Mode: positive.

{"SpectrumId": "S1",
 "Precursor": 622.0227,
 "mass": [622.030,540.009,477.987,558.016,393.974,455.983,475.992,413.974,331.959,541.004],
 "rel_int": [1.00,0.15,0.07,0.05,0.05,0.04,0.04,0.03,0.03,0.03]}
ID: Likely inorganic or metal-containing ion. A better scan would help confirm this. Estimated probability 0.67. It comes off at 137 s.

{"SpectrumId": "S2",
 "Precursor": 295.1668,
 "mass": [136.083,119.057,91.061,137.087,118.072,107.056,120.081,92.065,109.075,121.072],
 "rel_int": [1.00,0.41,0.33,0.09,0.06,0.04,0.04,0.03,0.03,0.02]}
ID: The ion is C15H23N2O4+. Much of the strong signal is not assigned to this ion. It comes off at 148 s.

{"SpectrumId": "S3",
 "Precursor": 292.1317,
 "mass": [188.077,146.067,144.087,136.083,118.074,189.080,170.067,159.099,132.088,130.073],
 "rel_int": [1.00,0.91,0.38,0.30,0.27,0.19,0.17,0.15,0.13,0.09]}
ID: Best ion formula, uncertain: C14H18N3O4+. A better scan would help confirm this. Much of the strong signal is not assigned to this ion. It comes off at 140 s.

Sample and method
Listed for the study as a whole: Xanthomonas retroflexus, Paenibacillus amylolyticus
Mass spectrometer: microTOF LC
Run details: medium: 50% tryptic soy agar; time: 48 h; extract: pooled methanol, butanol and ethyl acetate
Title: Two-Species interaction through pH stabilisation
Keywords: Metabolomics, Bacteria
